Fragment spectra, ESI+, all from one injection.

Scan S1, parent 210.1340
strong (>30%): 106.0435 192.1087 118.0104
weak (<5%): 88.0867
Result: Ion formula probably C8H20NO5+. A better scan would help confirm this. Some main peaks are unassigned, so the spectrum may be mixed. Observed at 201 s.

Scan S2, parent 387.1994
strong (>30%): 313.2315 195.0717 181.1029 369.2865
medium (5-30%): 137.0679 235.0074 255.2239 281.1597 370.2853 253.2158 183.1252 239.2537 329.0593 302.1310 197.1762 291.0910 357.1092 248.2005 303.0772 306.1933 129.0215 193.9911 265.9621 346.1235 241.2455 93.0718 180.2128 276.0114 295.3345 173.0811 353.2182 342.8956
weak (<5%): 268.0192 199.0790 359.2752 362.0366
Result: Ion formula probably C17H32NaO8+. A better scan would help confirm this. Some main peaks are unassigned, so the spectrum may be mixed. Observed at 205 s.

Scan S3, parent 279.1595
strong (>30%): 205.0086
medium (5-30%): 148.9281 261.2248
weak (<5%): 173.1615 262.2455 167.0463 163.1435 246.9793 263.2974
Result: Ion formula probably C16H23O4+. A better scan would help confirm this. Some main peaks are unassigned, so the spectrum may be mixed. Observed at 212 s.

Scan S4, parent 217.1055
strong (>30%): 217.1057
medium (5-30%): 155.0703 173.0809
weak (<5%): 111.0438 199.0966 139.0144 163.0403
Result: [M+H]+ of C10H16O5; best candidate, uncertain: Lactone G (AA-DEG), O=C1CCCCC(=O)OCCOCCO1. (p = 0.64). Observed at 214 s.
Annotated peaks: m/z 111.0438 C6H7O2+ | m/z 155.0703 C8H11O3+ | m/z 173.0809 C8H13O4+ | m/z 199.0966 C10H15O4+ | m/z 217.1057 C10H17O5+ (precursor)
Candidates, with the chance of each: Lactone G (AA-DEG), O=C1CCCCC(=O)OCCOCCO1 as [M+H]+ 0.64 | bis(2-hydroxyethyl) hexanedioate, O=C(CCCCC(=O)OCCO)OCCO as [M+H-H2O]+ 0.07 | 6-[2-(2-hydroxyethoxy)ethoxy]-6-oxohexanoic acid, O=C(O)CCCCC(=O)OCCOCCO as [M+H-H2O]+ 0.06 | none of these 0.23

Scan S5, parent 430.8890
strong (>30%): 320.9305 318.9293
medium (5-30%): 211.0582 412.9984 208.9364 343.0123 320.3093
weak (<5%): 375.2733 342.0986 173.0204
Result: Likely inorganic or metal-containing ion. A better scan would help confirm this. (p = 0.78). Observed at 220 s.

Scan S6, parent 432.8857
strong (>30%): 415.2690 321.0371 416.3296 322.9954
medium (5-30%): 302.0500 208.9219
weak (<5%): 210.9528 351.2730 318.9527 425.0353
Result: Likely inorganic or metal-containing ion. A better scan would help confirm this. (p = 0.78). Observed at 221 s.

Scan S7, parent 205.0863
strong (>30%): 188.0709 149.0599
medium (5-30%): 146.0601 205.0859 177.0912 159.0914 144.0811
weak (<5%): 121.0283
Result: Reads as calcium adduct ion (CaC7H16N3Na+). (p = 0.63). Observed at 222 s.

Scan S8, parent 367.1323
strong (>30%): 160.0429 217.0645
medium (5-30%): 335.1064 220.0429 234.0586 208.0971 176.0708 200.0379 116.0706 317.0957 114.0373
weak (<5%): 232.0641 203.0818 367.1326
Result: Likely COC(=O)C(NC(=O)Cc1ccccc1)C1NC(C(=O)O)C(C)(C)S1 (C17H22N2O5S, [M+H]+). Class: Carboxylic acids and derivatives. (p = 0.72). Observed at 226 s.
Annotated peaks: m/z 114.0373 C5H8NS+ | m/z 116.0706 C5H10NO2+ | m/z 160.0429 C6H10NO2S+ | m/z 176.0708 C10H10NO2+ | m/z 200.0379 C8H10NO3S+ | m/z 203.0818 C11H11N2O2+ | m/z 208.0971 C11H14NO3+ | m/z 220.0429 C11H10NO2S+ | m/z 232.0641 C9H14NO4S+ | m/z 234.0586 C12H12NO2S+ | m/z 317.0957 C16H17N2O3S+ | m/z 335.1064 C16H19N2O4S+ | m/z 367.1326 C17H23N2O5S+ (precursor)
Candidates for C17H22N2O5S [M+H]+, with the chance of each: COC(=O)C(NC(=O)Cc1ccccc1)C1NC(C(=O)O)C(C)(C)S1 0.72 | none of these 0.28

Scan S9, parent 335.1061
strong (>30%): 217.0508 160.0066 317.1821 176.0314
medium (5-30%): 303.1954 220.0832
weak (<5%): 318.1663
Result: Composition C16H19N2O4S+; not identified further. A better scan would help confirm this. Observed at 228 s.

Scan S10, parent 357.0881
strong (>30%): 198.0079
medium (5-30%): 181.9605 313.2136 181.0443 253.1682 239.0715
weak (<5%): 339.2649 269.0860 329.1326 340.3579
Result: Likely Penicillin G, CC1(C)SC2C(NC(=O)Cc3ccccc3)C(=O)N2C1C(=O)O or a close isomer (C16H18N2O4S, [M+Na]+). Class: Peptidomimetics. A better scan would help confirm this. (p = 0.83). Observed at 231 s.
Candidates for C16H18N2O4S [M+Na]+, with the chance of each: Penicillin G, CC1(C)SC2C(NC(=O)Cc3ccccc3)C(=O)N2C1C(=O)O 0.83 | none of these 0.17

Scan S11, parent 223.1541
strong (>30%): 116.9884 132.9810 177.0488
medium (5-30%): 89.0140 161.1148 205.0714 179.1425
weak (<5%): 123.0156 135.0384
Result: Composition C10H23O5+; not identified further. A better scan would help confirm this. Some main peaks are unassigned, so the spectrum may be mixed. Observed at 233 s.

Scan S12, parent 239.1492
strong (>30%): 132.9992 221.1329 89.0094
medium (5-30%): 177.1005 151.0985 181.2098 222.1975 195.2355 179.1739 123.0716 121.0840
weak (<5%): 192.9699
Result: Composition C10H23O6+; not identified further. A better scan would help confirm this. Some main peaks are unassigned, so the spectrum may be mixed. Observed at 236 s.

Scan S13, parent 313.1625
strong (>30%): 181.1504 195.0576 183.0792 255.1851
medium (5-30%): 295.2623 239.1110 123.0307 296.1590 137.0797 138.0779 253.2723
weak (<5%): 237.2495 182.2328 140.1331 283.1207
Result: Ion formula probably C14H26NaO6+. A better scan would help confirm this. Some main peaks are unassigned, so the spectrum may be mixed. Observed at 242 s.

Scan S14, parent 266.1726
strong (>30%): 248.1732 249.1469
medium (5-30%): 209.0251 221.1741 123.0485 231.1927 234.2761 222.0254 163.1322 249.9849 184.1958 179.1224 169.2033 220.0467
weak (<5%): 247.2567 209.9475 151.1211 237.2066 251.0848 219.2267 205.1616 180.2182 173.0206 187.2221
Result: Ion formula probably C13H25NNaO3+. Another ion of the same compound would help confirm this. Some main peaks are unassigned, so the spectrum may be mixed. Observed at 246 s.

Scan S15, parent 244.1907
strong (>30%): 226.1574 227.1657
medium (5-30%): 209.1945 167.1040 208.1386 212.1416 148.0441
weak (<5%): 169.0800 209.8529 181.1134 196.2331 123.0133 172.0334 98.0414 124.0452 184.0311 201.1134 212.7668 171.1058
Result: Ion formula probably C13H26NO3+. Observed at 252 s.

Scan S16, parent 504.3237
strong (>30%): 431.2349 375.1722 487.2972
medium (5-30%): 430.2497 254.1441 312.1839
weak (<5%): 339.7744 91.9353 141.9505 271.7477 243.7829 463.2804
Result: Ion formula probably C29H47NO4P+. (p = 0.59). Observed at 256 s.
Annotated peaks: m/z 375.1722 C21H28O4P+ | m/z 430.2497 C25H37NO3P+ | m/z 431.2349 C25H36O4P+ | m/z 487.2972 C29H44O4P+
Candidates for C29H43O4P [M+NH4]+, with the chance of each: CC(C)(C)c1cc2c(c(C(C)(C)C)c1)OP(=O)(O)Oc1c(cc(C(C)(C)C)cc1C(C)(C)C)C2 0.47 | none of these 0.53

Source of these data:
Organism: Homo sapiens
MS platform: LTQ Orbitrap Velos
Study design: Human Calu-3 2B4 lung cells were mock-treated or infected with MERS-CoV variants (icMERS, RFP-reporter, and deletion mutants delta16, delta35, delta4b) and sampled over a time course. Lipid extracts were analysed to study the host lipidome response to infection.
Treatment: MERS-CoV delta4b mutant infection
Time: 7 hours
Material: Calu-3 2B4 cells
Method: lipidomics, positive mode
Project: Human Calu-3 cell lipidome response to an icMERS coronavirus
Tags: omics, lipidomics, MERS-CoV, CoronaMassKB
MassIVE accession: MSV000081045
